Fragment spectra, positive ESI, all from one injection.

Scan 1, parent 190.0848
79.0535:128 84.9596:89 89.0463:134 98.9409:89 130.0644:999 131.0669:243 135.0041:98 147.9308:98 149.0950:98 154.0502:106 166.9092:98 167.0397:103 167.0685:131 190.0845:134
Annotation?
Neutral losses: C2H4O2 to 130.0644. Fragments with one fitting formula: 130.0644 C9H8N+. It comes off at 289 s.

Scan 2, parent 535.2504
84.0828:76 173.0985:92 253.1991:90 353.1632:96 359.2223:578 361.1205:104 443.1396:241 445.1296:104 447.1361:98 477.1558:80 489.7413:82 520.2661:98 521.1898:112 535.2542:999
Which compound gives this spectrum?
Not annotated. It comes off at 299 s.

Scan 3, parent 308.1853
85.0278:646[C4H5O2+] 123.0389:35 147.0810:252[C10H11O+] 165.0892:140 249.1114:292[C14H17O4+ loss of C3H9N] 250.1137:94 251.1241:26 308.1852:999[precursor]
What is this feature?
Composition C17H26NO4+; not identified further. A better scan would help confirm this. Estimated probability 0.97. It comes off at 248 s.

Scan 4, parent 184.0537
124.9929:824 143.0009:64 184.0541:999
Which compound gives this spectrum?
Ranked ion formulas (unconfirmed): C7H10N3OS+ (59% of fragment height). It comes off at 16 s.

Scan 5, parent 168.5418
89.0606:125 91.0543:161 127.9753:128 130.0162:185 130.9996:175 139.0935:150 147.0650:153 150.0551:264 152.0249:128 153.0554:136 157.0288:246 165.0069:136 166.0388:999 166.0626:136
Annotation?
No confident match or formula. It comes off at 201 s.

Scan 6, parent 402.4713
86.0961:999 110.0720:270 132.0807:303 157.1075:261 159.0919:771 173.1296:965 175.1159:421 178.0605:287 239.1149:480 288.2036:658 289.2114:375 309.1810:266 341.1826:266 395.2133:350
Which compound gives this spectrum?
Fragments with one fitting formula: 159.0919 C10H11N2+, 132.0807 C9H10N+, 86.0961 C5H12N+. It comes off at 181 s.

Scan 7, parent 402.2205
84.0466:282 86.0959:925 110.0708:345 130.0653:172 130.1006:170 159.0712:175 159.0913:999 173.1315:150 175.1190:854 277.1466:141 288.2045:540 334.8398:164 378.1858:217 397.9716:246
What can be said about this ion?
Fragments with one fitting formula: 159.0913 C10H11N2+, 130.0653 C9H8N+, 110.0708 C5H8N3+, 86.0959 C5H12N+. It comes off at 179 s.

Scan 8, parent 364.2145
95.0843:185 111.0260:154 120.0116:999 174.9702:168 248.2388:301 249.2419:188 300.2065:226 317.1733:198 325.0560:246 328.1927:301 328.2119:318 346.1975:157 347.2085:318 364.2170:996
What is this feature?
Neutral losses: 2 H2O to 328.1927. It comes off at 361 s.

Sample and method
Species: Homo sapiens
Acquired on: maXis 4G
Preparation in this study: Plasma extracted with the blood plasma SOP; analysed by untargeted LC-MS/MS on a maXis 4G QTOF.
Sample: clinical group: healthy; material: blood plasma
Study: Nobel twin study blood plasma
Repository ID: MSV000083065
